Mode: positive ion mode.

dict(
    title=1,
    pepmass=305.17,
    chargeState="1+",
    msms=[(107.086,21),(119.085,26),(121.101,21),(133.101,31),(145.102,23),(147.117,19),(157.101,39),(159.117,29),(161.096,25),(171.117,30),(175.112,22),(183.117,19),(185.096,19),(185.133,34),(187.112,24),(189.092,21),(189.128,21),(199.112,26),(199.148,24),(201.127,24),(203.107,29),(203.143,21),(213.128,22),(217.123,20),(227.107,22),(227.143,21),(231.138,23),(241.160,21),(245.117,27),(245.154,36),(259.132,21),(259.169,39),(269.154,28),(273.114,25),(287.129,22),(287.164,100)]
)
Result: Reads as calcium adduct ion (CaC13H31NO2S+). tR 492 s.

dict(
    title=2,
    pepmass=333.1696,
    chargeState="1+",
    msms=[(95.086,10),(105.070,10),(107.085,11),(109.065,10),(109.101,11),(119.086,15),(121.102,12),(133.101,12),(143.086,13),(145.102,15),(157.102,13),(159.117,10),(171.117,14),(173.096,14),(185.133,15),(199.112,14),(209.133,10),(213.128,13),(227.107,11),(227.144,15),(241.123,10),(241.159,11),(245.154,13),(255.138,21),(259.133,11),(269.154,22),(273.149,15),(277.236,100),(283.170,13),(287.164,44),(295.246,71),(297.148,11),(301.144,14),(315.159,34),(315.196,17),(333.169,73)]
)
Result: Fragments with one fitting formula: 171.117 C13H15+, 159.117 C12H15+, 157.102 C12H13+, 145.102 C11H13+, 143.086 C11H11+, 133.101 C10H13+, 121.102 C9H13+, 119.086 C9H11+, 109.101 C8H13+, 109.065 C7H9O+, 107.085 C8H11+, 105.070 C8H9+, 95.086 C7H11+. tR 480 s.

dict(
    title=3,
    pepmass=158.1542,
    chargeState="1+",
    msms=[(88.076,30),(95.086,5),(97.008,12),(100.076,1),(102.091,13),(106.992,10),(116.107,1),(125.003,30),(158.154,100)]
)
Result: Fragments with one fitting formula: 102.091 C5H12NO+, 88.076 C4H10NO+. tR 481 s.

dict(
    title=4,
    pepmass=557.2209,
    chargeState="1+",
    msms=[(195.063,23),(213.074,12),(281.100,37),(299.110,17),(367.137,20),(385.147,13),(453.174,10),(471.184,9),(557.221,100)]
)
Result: No annotation. tR 485 s.

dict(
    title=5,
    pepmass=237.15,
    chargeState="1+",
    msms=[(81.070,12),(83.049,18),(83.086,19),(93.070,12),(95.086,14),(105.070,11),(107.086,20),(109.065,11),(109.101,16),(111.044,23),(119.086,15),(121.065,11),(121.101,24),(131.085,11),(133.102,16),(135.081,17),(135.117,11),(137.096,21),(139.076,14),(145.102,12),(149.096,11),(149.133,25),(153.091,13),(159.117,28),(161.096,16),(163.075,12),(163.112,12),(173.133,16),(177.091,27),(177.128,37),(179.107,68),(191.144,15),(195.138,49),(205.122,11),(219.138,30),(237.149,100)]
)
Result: Fragments with one fitting formula: 173.133 C13H17+, 163.112 C11H15O+, 159.117 C12H15+, 149.133 C11H17+, 149.096 C10H13O+, 145.102 C11H13+, 139.076 C8H11O2+, 137.096 C9H13O+, 135.117 C10H15+, 135.081 C9H11O+, 133.102 C10H13+, 131.085 C10H11+, 121.101 C9H13+, 121.065 C8H9O+, 119.086 C9H11+, 111.044 C6H7O2+, 109.101 C8H13+, 109.065 C7H9O+, 107.086 C8H11+, 105.070 C8H9+, 95.086 C7H11+, 93.070 C7H9+, 83.086 C6H11+, 83.049 C5H7O+, 81.070 C6H9+. tR 496 s.

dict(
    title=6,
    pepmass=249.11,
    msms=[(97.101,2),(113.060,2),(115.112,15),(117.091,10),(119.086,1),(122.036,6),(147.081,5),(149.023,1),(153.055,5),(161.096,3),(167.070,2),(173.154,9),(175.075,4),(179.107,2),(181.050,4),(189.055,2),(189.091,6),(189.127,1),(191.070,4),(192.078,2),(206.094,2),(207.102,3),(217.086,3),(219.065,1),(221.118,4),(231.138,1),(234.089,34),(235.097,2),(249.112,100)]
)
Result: Fragments with one fitting formula: 153.055 C8H9O3+, 117.091 C6H13O2+, 115.112 C7H15O+, 113.060 C6H9O2+, 97.101 C7H13+. tR 484 s.

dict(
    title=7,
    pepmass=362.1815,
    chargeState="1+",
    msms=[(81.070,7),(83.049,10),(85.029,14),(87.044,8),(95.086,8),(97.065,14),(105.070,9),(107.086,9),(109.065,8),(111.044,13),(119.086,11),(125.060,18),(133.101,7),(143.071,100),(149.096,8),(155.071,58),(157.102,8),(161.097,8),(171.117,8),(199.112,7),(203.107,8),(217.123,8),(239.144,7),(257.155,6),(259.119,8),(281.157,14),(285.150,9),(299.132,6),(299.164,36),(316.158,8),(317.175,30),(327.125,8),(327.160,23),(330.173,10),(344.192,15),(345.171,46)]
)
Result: Fragments with one fitting formula: 155.071 C8H11O3+, 149.096 C10H13O+, 143.071 C7H11O3+, 133.101 C10H13+, 125.060 C7H9O2+, 119.086 C9H11+, 111.044 C6H7O2+, 109.065 C7H9O+, 107.086 C8H11+, 105.070 C8H9+, 97.065 C6H9O+, 95.086 C7H11+, 87.044 C4H7O2+, 85.029 C4H5O2+, 83.049 C5H7O+, 81.070 C6H9+. tR 488 s.

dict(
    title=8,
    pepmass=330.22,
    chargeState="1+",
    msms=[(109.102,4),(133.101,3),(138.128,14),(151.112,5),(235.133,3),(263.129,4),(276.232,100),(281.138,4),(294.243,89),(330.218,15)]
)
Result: Fragments with one fitting formula: 138.128 C9H16N+. tR 482 s.

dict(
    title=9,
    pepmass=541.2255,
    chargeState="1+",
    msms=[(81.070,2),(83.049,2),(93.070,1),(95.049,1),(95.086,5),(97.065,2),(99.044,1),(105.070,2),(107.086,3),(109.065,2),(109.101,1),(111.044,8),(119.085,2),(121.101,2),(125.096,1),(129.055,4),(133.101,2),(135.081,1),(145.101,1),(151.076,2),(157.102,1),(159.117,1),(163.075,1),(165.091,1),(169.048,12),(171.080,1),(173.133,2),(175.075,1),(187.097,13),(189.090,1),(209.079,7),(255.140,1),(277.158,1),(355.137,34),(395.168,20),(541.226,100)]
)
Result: Fragments with one fitting formula: 151.076 C9H11O2+, 133.101 C10H13+, 129.055 C6H9O3+, 121.101 C9H13+, 119.085 C9H11+, 111.044 C6H7O2+, 109.065 C7H9O+, 107.086 C8H11+, 105.070 C8H9+, 97.065 C6H9O+, 95.086 C7H11+, 83.049 C5H7O+, 81.070 C6H9+. tR 493 s.

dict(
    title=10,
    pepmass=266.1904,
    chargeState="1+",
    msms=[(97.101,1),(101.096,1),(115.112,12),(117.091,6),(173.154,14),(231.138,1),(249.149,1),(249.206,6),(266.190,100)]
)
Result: Fragments with one fitting formula: 173.154 C10H21O2+, 117.091 C6H13O2+, 115.112 C7H15O+. tR 482 s.

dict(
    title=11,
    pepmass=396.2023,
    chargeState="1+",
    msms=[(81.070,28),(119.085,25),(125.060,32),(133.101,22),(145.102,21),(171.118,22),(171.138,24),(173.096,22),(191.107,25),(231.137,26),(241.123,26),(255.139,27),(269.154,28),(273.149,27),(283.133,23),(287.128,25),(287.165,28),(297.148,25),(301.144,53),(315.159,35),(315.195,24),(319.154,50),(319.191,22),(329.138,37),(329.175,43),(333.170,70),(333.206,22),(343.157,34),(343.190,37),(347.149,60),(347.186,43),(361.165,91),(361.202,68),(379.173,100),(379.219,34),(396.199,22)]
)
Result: Fragments with one fitting formula: 171.138 C10H19O2+, 171.118 C13H15+, 145.102 C11H13+, 133.101 C10H13+, 125.060 C7H9O2+, 119.085 C9H11+, 81.070 C6H9+. tR 481 s.

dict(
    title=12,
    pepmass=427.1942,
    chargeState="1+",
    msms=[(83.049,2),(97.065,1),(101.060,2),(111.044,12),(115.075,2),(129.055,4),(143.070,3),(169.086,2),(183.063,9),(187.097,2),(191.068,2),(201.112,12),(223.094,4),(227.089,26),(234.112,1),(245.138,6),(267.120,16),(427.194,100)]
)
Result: Fragments with one fitting formula: 169.086 C9H13O3+, 143.070 C7H11O3+, 129.055 C6H9O3+, 115.075 C6H11O2+, 111.044 C6H7O2+, 101.060 C5H9O2+, 83.049 C5H7O+. tR 484 s.

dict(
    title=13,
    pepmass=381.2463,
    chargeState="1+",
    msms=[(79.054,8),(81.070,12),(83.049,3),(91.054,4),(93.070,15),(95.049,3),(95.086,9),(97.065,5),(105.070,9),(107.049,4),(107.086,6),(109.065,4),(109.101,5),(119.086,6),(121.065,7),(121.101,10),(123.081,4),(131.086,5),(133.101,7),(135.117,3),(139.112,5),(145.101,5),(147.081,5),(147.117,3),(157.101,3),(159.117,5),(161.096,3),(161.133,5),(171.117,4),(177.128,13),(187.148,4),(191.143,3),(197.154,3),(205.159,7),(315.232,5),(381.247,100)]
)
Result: Fragments with one fitting formula: 171.117 C13H15+, 161.133 C12H17+, 159.117 C12H15+, 157.101 C12H13+, 147.117 C11H15+, 145.101 C11H13+, 139.112 C9H15O+, 135.117 C10H15+, 133.101 C10H13+, 131.086 C10H11+, 123.081 C8H11O+, 121.101 C9H13+, 121.065 C8H9O+, 119.086 C9H11+, 109.101 C8H13+, 109.065 C7H9O+, 107.086 C8H11+, 107.049 C7H7O+, 105.070 C8H9+, 97.065 C6H9O+, 95.086 C7H11+, 95.049 C6H7O+, 93.070 C7H9+, 91.054 C7H7+, 83.049 C5H7O+, 81.070 C6H9+, 79.054 C6H7+. Often a marker: 91.054 (benzyl or tropylium); isomers are possible. tR 491 s.

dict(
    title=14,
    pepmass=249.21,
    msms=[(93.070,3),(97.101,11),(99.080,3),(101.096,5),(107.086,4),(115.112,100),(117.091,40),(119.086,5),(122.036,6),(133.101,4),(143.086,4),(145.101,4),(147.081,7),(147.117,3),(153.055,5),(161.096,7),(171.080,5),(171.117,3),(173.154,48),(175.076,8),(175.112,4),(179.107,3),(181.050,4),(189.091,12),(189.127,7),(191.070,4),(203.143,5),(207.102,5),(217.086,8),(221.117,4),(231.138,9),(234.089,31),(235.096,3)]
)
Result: Unassigned. tR 486 s.

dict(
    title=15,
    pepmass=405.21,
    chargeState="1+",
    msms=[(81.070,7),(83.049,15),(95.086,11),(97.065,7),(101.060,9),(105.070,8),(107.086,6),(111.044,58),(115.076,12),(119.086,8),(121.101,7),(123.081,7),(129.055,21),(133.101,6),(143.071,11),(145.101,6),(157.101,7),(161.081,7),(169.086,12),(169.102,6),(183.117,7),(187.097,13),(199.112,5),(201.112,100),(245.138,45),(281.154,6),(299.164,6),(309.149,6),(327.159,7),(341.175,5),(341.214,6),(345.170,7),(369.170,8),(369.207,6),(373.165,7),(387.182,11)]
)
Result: Fragments with one fitting formula: 169.102 C13H13+, 169.086 C9H13O3+, 161.081 C7H13O4+, 157.101 C12H13+, 145.101 C11H13+, 143.071 C7H11O3+, 133.101 C10H13+, 129.055 C6H9O3+, 123.081 C8H11O+, 121.101 C9H13+, 119.086 C9H11+, 115.076 C6H11O2+, 111.044 C6H7O2+, 107.086 C8H11+, 105.070 C8H9+, 101.060 C5H9O2+, 97.065 C6H9O+, 95.086 C7H11+, 83.049 C5H7O+, 81.070 C6H9+. tR 488 s.

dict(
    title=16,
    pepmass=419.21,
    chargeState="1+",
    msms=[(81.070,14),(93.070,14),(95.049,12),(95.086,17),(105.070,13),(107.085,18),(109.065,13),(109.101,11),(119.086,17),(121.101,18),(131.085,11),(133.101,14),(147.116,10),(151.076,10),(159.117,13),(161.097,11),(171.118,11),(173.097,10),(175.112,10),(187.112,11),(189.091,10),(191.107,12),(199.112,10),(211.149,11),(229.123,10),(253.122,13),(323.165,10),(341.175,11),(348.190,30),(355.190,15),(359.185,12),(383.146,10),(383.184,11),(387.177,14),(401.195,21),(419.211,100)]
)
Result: Fragments with one fitting formula: 159.117 C12H15+, 151.076 C9H11O2+, 133.101 C10H13+, 131.085 C10H11+, 121.101 C9H13+, 119.086 C9H11+, 109.101 C8H13+, 109.065 C7H9O+, 107.085 C8H11+, 105.070 C8H9+, 95.086 C7H11+, 95.049 C6H7O+, 93.070 C7H9+, 81.070 C6H9+. tR 500 s.

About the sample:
Source given for the study: environmental samples
Instrument: Q Exactive
Preparation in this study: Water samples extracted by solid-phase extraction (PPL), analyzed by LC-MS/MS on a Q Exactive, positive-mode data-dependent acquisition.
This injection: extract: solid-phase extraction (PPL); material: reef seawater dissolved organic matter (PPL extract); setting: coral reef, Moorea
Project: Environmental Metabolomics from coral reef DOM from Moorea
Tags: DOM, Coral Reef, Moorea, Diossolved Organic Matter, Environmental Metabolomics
